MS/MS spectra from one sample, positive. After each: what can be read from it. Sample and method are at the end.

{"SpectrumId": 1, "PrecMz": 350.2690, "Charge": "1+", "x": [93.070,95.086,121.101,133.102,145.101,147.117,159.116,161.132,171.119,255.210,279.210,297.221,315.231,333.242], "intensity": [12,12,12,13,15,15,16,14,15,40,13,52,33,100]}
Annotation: [M+NH4]+ of C21H32O3; a weak lead is Alfaxalone, CC(=O)C1CCC2C3CCC4CC(O)CCC4(C)C3C(=O)CC12C or something close to it. Confidence 0.55. tR 6.4 min.
Peaks: 93.070: C7H9+ | 95.086: C7H11+ | 121.101: C9H13+ | 133.102: C10H13+ | 145.101: C11H13+ | 147.117: C11H15+ | 159.116: C12H15+ (C9H21NO3 lost) | 161.132: C12H17+ (C9H19NO3 lost) | 255.210: C19H27+ (C2H9NO3 lost) | 279.210: C21H27+ (H9NO3 lost) | 297.221: C21H29O+ (2 H2O + NH3 lost) | 315.231: C21H31O2+ (H2O + NH3 lost) | 333.242: C21H33O3+ (NH3 lost)
Possible structures for C21H32O3 [M+NH4]+ (probability): Alfaxalone, CC(=O)C1CCC2C3CCC4CC(O)CCC4(C)C3C(=O)CC12C, p=27% | CC(=O)C1CCC2C3CCC4CC(O)CCC4(C)C3C3OC3C12C, p=9% | 17-Hydroxypregnane-3,20-dione, CC(=O)C1(O)CCC2C3CCC4CC(=O)CCC4(C)C3CCC21C, p=7% | CC(=O)C12OC1CC1C3CCC4CC(O)CCC4(C)C3CCC12C, p=4% | other, p=53%

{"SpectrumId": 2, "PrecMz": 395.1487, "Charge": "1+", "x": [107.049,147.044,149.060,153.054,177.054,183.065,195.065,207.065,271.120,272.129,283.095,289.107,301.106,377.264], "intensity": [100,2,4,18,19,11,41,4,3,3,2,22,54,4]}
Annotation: [M+H]+ of C23H22O6; best candidate, uncertain: COc1cc(O)c(Cc2ccccc2O)c(O)c1C(=O)CCc1ccc(O)cc1. Confidence 0.60. tR 6.4 min.
Peaks: 107.049: C7H7O+ | 149.060: C9H9O2+ | 153.054: C8H9O3+ | 177.054: C10H9O3+ | 183.065: C9H11O4+ | 195.065: C10H11O4+ | 207.065: C11H11O4+ (C12H12O2 lost) | 289.107: C16H17O5+ (C7H6O lost) | 301.106: C17H17O5+ (C6H6O lost)
Possible structures for C23H22O6 [M+H]+ (probability): COc1cc(O)c(Cc2ccccc2O)c(O)c1C(=O)CCc1ccc(O)cc1, p=60% | other, p=40%

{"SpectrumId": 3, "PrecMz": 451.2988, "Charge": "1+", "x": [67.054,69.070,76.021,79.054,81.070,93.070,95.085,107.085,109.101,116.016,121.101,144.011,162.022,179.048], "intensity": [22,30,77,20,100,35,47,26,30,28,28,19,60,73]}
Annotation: C25H43N2O3S+; most likely C25H42N2O3S as [M+H]+. No structure assigned. Confidence 0.78. tR 6.8 min.
Peaks: 67.054: C5H7+ | 69.070: C5H9+ | 76.021: C2H6NS+ | 79.054: C6H7+ | 81.070: C6H9+ | 93.070: C7H9+ | 95.085: C7H11+ | 107.085: C8H11+ | 109.101: C8H13+ | 116.016: C4H6NOS+ | 121.101: C9H13+ | 144.011: C5H6NO2S+ | 162.022: C5H8NO3S+
Possible structures for C25H42N2O3S [M+H]+ (probability): S-[(2E,6E,10E)-geranylgeranyl]-cysteinylglycine, CC(C)=CCCC(C)=CCCC(C)=CCCC(C)=CCSCC(N)C(=O)NCC(=O)O, p=47% | other, p=53%

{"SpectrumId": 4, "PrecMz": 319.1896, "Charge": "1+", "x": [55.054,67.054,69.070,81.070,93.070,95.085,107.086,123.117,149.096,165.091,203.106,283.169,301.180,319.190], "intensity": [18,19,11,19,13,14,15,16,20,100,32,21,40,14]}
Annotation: C19H27O4+; most likely C19H26O4 as [M+H]+. No structure assigned. Confidence 0.83. tR 6.6 min.
Peaks: 55.054: C4H7+ | 67.054: C5H7+ | 69.070: C5H9+ | 81.070: C6H9+ | 93.070: C7H9+ | 95.085: C7H11+ | 107.086: C8H11+ | 123.117: C9H15+ (C10H12O4 lost) | 149.096: C10H13O+ (C9H14O3 lost) | 165.091: C10H13O2+ (C9H14O2 lost) | 203.106: C13H15O2+ (C6H12O2 lost) | 283.169: C19H23O2+ (2 H2O lost) | 301.180: C19H25O3+ (H2O lost) | 319.190: C19H27O4+ precursor
Possible structures for C19H26O4 [M+H]+ (probability): Cc1c(C)c2c(c(C)c1O)C=CC(C)(CCCC(C)C(=O)O)O2 (in silico), p=12% | other, p=88%

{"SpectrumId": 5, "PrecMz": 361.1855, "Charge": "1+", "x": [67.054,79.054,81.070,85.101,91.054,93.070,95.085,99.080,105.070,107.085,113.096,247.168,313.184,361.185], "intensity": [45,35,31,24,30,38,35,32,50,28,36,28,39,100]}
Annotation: Fragments with one fitting formula: 113.096 C7H13O+, 107.085 C8H11+, 105.070 C8H9+, 99.080 C6H11O+, 95.085 C7H11+, 93.070 C7H9+, 91.054 C7H7+, 85.101 C6H13+, 81.070 C6H9+, 79.054 C6H7+, 67.054 C5H7+. Ranked ion formulas (unconfirmed): C18H33O3S2+ (score 0.26, explains 100%). tR 6.3 min.

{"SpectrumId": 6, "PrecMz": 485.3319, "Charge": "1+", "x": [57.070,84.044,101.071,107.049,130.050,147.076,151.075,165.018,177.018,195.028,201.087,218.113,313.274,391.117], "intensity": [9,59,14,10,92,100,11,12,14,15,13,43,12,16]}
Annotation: C24H45N4O6+; most likely C24H44N4O6 as [M+H]+. No structure assigned. A better scan would help confirm this. Confidence 0.76. tR 6.9 min.
Peaks: 57.070: C4H9+ | 84.044: C4H6NO+ | 101.071: C4H9N2O+ | 107.049: C7H7O+ | 130.050: C5H8NO3+ | 147.076: C5H11N2O3+ | 151.075: C9H11O2+ | 165.018: C8H5O4+ | 177.018: C9H5O4+ | 195.028: C9H7O5+ | 201.087: C8H13N2O4+ | 218.113: C8H16N3O4+ | 313.274: C19H37O3+ (C5H8N4O3 lost)
Possible structures for C24H44N4O6 [M+H]+ (probability): CCCCCCCCCCCCCC(=O)NCC(=O)NC(C)C(=O)NC(CCC(N)=O)C(=O)O, p=33% | other, p=67%

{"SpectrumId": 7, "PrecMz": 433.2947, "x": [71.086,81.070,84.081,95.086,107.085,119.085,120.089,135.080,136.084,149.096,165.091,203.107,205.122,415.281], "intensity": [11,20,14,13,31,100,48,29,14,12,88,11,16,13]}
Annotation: Fragments with one fitting formula: 149.096 C10H13O+, 135.080 C9H11O+, 119.085 C9H11+, 107.085 C8H11+, 95.086 C7H11+, 84.081 C5H10N+, 81.070 C6H9+, 71.086 C5H11+. tR 6.7 min.

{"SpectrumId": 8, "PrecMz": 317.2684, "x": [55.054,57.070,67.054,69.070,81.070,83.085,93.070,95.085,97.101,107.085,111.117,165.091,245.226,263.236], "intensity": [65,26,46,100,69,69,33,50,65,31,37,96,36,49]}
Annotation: [M+H]+ of C18H36O4; probably 9,10-Dihydroxystearic acid, CCCCCCCCC(O)C(O)CCCCCCCC(=O)O or a near isomer. Confidence 0.82. tR 6.5 min.
Peaks: 55.054: C4H7+ | 57.070: C4H9+ | 67.054: C5H7+ | 69.070: C5H9+ | 81.070: C6H9+ | 83.085: C6H11+ | 93.070: C7H9+ | 95.085: C7H11+ | 97.101: C7H13+ | 107.085: C8H11+ | 111.117: C8H15+ | 245.226: C18H29+ (H8O4 lost) | 263.236: C18H31O+ (3 H2O lost)

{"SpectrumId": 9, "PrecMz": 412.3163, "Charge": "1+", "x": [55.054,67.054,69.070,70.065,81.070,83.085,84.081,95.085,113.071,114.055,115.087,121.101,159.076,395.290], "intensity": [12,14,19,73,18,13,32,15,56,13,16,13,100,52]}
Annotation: Likely the lipid FA 16:1 amide of citrulline (C22H41N3O4, [M+H]+). Confidence 0.83. tR 7.2 min.
Peaks: 55.054: C4H7+ | 67.054: C5H7+ | 69.070: C5H9+ | 70.065: C4H8N+ | 81.070: C6H9+ | 83.085: C6H11+ | 84.081: C5H10N+ | 95.085: C7H11+ | 113.071: C5H9N2O+ | 114.055: C5H8NO2+ | 115.087: C5H11N2O+ | 121.101: C9H13+ | 159.076: C6H11N2O3+ | 395.290: C22H39N2O4+ (NH3 lost)

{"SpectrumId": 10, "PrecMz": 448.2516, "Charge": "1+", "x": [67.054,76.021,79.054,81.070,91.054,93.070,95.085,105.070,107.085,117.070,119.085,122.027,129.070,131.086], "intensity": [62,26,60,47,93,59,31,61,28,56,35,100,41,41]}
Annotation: Best ion formula, uncertain: C25H38NO4S+. Confidence 0.53. tR 6.6 min.
Peaks: 67.054: C5H7+ | 76.021: C2H6NS+ | 79.054: C6H7+ | 81.070: C6H9+ | 91.054: C7H7+ | 93.070: C7H9+ | 95.085: C7H11+ | 105.070: C8H9+ | 107.085: C8H11+ | 117.070: C9H9+ | 119.085: C9H11+ | 122.027: C3H8NO2S+ | 129.070: C10H9+ | 131.086: C10H11+

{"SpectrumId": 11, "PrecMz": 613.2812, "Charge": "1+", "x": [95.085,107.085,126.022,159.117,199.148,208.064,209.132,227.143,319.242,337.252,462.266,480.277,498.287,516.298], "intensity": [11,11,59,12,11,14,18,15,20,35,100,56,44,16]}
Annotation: Composition C26H49N2O10S2+; not identified further. Likely class: Steroids and steroid derivatives. Confidence 0.97. tR 7.2 min.
Peaks: 95.085: C7H11+ | 107.085: C8H11+ | 126.022: C2H8NO3S+ | 159.117: C12H15+ | 199.148: C15H19+ | 208.064: C7H14NO4S+ | 227.143: C16H19O+ | 516.298: C26H46NO7S+ (H3NO3S lost)

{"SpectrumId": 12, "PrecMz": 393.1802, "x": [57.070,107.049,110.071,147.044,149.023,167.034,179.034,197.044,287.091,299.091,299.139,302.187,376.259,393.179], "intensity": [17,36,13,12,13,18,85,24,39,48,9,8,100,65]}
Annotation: Best ion formula, uncertain: C23H25N2O4+. A better scan would help confirm this. tR 6.5 min.

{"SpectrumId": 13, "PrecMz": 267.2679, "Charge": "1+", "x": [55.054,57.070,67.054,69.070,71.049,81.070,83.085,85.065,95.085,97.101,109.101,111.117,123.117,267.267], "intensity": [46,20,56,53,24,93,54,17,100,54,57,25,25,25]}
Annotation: Tentatively the lipid FOH 18:2 (C18H34O, [M+H]+). Confidence 0.53. tR 6.6 min.
Peaks: 55.054: C4H7+ | 57.070: C4H9+ | 67.054: C5H7+ | 69.070: C5H9+ (C13H26O lost) | 71.049: C4H7O+ (C14H28 lost) | 81.070: C6H9+ (C12H26O lost) | 83.085: C6H11+ (C12H24O lost) | 85.065: C5H9O+ (C13H26 lost) | 95.085: C7H11+ (C11H24O lost) | 97.101: C7H13+ (C11H22O lost) | 109.101: C8H13+ (C10H22O lost) | 111.117: C8H15+ (C10H20O lost) | 123.117: C9H15+ (C9H20O lost) | 267.267: C18H35O+ precursor

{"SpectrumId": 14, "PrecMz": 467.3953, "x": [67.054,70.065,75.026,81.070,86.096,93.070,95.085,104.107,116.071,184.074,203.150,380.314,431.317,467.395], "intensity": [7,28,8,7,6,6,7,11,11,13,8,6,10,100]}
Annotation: Fragments with one fitting formula: 116.071 C5H10NO2+, 104.107 C5H14NO+, 95.085 C7H11+, 93.070 C7H9+, 86.096 C5H12N+, 81.070 C6H9+, 70.065 C4H8N+, 67.054 C5H7+. Ranked ion formulas (unconfirmed): C26H51N4O3+ (score 0.27, explains 85%). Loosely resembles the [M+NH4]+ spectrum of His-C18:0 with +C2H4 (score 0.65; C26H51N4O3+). tR 7.0 min.

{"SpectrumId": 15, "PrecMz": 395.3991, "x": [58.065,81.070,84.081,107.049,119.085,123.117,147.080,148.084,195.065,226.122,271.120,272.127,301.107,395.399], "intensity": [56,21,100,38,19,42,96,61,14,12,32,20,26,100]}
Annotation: [M+H]+ of C25H50N2O; a weak lead is N-(2,2,6,6-tetramethylpiperidin-4-yl)hexadecanamide, CCCCCCCCCCCCCCCC(=O)NC1CC(C)(C)NC(C)(C)C1 or something close to it. Likely class: Fatty Acyls. A better scan would help confirm this. Confidence 0.65. tR 7.1 min.
Peaks: 58.065: C3H8N+ | 81.070: C6H9+ | 84.081: C5H10N+ | 107.049: C7H7O+ | 119.085: C9H11+ | 123.117: C9H15+ | 395.399: C25H51N2O+ precursor
Possible structures for C25H50N2O [M+H]+ (probability): N-(2,2,6,6-tetramethylpiperidin-4-yl)hexadecanamide, CCCCCCCCCCCCCCCC(=O)NC1CC(C)(C)NC(C)(C)C1, p=65% | other, p=35%

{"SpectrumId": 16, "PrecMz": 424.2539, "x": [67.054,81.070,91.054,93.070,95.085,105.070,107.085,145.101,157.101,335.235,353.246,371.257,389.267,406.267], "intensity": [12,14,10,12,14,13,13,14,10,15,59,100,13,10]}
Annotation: Fragments with one fitting formula: 157.101 C12H13+, 145.101 C11H13+, 107.085 C8H11+, 105.070 C8H9+, 95.085 C7H11+, 93.070 C7H9+, 91.054 C7H7+, 81.070 C6H9+, 67.054 C5H7+. tR 6.3 min.

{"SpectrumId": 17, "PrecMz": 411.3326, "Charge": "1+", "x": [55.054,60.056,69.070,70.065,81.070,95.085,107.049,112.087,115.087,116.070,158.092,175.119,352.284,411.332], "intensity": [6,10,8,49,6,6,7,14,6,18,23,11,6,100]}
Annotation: Tentatively the lipid FA 16:1 amide of arginine (C22H42N4O3, [M+H]+). Confidence 0.79. tR 6.5 min.
Peaks: 55.054: C4H7+ | 69.070: C5H9+ | 70.065: C4H8N+ | 81.070: C6H9+ | 95.085: C7H11+ | 107.049: C7H7O+ | 112.087: C5H10N3+ | 115.087: C5H11N2O+ | 116.070: C5H10NO2+ | 158.092: C6H12N3O2+ | 175.119: C6H15N4O2+ | 352.284: C21H38NO3+ (CH5N3 lost) | 411.332: C22H43N4O3+ precursor

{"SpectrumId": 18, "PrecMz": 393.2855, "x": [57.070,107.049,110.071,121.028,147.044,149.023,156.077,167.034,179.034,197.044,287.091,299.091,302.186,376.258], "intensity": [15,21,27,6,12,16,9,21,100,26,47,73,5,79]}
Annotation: Composition C21H37N4O3+; not identified further. tR 6.4 min.

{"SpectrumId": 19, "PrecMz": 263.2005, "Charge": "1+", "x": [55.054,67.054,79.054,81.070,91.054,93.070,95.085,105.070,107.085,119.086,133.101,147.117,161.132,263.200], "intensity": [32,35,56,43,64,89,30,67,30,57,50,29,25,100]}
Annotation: Tentatively the lipid FA 17:3;O (C17H28O3, [M+H-H2O]+). Confidence 0.69. tR 6.8 min.
Peaks: 55.054: C4H7+ | 67.054: C5H7+ (C12H20O2 lost) | 79.054: C6H7+ (C11H20O2 lost) | 81.070: C6H9+ (C11H18O2 lost) | 91.054: C7H7+ (C10H20O2 lost) | 93.070: C7H9+ (C10H18O2 lost) | 95.085: C7H11+ (C10H16O2 lost) | 105.070: C8H9+ (C9H18O2 lost) | 107.085: C8H11+ (C9H16O2 lost) | 119.086: C9H11+ (C8H16O2 lost) | 133.101: C10H13+ (C7H14O2 lost) | 147.117: C11H15+ (C6H12O2 lost) | 161.132: C12H17+ (C5H10O2 lost) | 263.200: C17H27O2+ precursor

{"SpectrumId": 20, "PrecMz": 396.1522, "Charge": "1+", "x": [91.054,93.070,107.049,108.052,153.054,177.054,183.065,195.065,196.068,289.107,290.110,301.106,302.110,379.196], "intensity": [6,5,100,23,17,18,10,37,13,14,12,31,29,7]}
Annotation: Fragments with one fitting formula: 153.054 C8H9O3+, 107.049 C7H7O+, 93.070 C7H9+, 91.054 C7H7+. tR 6.4 min.

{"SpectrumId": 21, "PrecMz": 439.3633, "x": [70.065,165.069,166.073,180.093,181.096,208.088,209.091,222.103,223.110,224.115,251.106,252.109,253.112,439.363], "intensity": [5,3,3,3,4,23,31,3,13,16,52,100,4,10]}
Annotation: Best ion formula, uncertain: C24H47N4O3+. Some main peaks are unassigned, so the spectrum may be mixed. tR 7.1 min.

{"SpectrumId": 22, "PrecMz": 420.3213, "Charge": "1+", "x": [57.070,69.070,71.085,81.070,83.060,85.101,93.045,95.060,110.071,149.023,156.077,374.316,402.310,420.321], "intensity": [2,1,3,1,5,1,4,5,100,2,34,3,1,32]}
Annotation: Tentatively the lipid FA 18:1 amide of histidine (C24H41N3O3, [M+H]+). Confidence 0.55. tR 6.8 min.
Peaks: 83.060: C4H7N2+ | 93.045: C5H5N2+ | 95.060: C5H7N2+ | 110.071: C5H8N3+ | 156.077: C6H10N3O2+ | 420.321: C24H42N3O3+ precursor

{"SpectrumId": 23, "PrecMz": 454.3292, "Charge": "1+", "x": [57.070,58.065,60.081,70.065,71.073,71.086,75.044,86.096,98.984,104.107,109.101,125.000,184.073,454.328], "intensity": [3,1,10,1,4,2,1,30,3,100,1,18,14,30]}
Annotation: Likely the lipid LPC O-14:0 (C22H48NO6P, [M+H]+). Confidence 0.81. tR 7.0 min.
Peaks: 60.081: C3H10N+ | 86.096: C5H12N+ | 104.107: C5H14NO+ | 125.000: C2H6O4P+ | 184.073: C5H15NO4P+ | 454.328: C22H49NO6P+ precursor

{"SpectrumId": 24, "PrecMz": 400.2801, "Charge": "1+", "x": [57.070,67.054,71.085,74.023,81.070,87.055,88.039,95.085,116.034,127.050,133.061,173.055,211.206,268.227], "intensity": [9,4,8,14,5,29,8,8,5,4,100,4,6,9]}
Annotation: [M+H]+ of C20H37N3O5; a weak lead is CCCCCCCCCCCCCC(=O)NCC(=O)NC(CC(N)=O)C(=O)O or something close to it. Confidence 0.69. tR 7.0 min.
Peaks: 57.070: C4H9+ | 71.085: C5H11+ | 74.023: C2H4NO2+ | 81.070: C6H9+ | 87.055: C3H7N2O+ | 88.039: C3H6NO2+ | 95.085: C7H11+ | 116.034: C4H6NO3+ | 127.050: C5H7N2O2+ | 133.061: C4H9N2O3+ | 173.055: C6H9N2O4+ | 211.206: C14H27O+ (C6H11N3O4 lost) | 268.227: C16H30NO2+ (C4H8N2O3 lost)
Possible structures for C20H37N3O5 [M+H]+ (probability): CCCCCCCCCCCCCC(=O)NCC(=O)NC(CC(N)=O)C(=O)O, p=69% | other, p=31%

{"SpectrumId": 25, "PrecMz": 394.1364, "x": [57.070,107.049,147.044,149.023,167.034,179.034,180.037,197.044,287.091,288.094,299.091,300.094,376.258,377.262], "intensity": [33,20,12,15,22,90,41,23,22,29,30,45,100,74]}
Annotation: Composition C23H21O6+; not identified further. The selected precursor is its M+1 isotope peak. tR 6.4 min.

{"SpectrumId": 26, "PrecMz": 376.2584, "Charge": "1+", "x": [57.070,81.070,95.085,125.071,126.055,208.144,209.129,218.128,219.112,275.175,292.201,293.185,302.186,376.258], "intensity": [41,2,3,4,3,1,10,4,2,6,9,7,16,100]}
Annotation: Likely CC(C)(C)C(=O)Nc1cc(NC(=O)C(C)(C)C)cc(NC(=O)C(C)(C)C)c1 (C21H33N3O3, [M+H]+). Confidence 0.74. tR 6.3 min.
Peaks: 57.070: C4H9+ (*C(C)(C)C) | 81.070: C6H9+ | 95.085: C7H11+ | 125.071: C6H9N2O+ | 126.055: C6H8NO2+ | 209.129: C11H17N2O2+ (C10H17NO lost) | 218.128: C12H16N3O+ (C9H18O2 lost) | 275.175: C16H23N2O2+ (*c1cc(NC(=O)C(C)(C)C)cc(NC(=O)C(C)(C)C)c1) | 292.201: C16H26N3O2+ (*Nc1cc(NC(=O)C(C)(C)C)cc(NC(=O)C(C)(C)C)c1) | 293.185: C16H25N2O3+ (C5H9N lost) | 302.186: C17H24N3O2+ (C4H10O lost) | 376.258: C21H34N3O3+ precursor
Possible structures for C21H33N3O3 [M+H]+ (probability): CC(C)(C)C(=O)Nc1cc(NC(=O)C(C)(C)C)cc(NC(=O)C(C)(C)C)c1, p=74% | other, p=26%

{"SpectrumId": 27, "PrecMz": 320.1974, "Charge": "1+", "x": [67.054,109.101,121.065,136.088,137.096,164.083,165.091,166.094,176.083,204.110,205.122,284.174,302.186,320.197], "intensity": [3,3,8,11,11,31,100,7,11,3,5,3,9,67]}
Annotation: Fragments with one fitting formula: 137.096 C9H13O+, 121.065 C8H9O+. Ranked ion formulas (unconfirmed): C17H26N3O3+ (score 0.43, explains 89%). tR 6.5 min.

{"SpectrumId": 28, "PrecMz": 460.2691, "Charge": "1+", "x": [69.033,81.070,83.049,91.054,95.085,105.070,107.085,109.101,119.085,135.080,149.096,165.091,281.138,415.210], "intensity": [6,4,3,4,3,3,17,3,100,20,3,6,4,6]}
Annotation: Best ion formula, uncertain: C26H38NO6+. A better scan would help confirm this. Confidence 0.70. tR 6.8 min.
Peaks: 69.033: C4H5O+ | 81.070: C6H9+ | 91.054: C7H7+ | 107.085: C8H11+ | 119.085: C9H11+ | 135.080: C9H11O+ | 165.091: C10H13O2+ | 281.138: C15H21O5+ (C11H17NO lost) | 415.210: C24H31O6+ (C2H7N lost)

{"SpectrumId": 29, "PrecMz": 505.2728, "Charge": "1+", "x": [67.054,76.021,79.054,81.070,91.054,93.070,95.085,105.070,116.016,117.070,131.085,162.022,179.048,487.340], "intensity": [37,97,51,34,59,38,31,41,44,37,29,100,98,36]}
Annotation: Best ion formula, uncertain: C27H41N2O5S+. Confidence 0.64. tR 6.4 min.
Peaks: 67.054: C5H7+ | 76.021: C2H6NS+ | 79.054: C6H7+ | 81.070: C6H9+ | 91.054: C7H7+ | 93.070: C7H9+ | 95.085: C7H11+ | 105.070: C8H9+ | 116.016: C4H6NOS+ | 117.070: C9H9+ | 131.085: C10H11+ | 162.022: C5H8NO3S+

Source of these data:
Source: Mus musculus
MS platform: Q Exactive
Title: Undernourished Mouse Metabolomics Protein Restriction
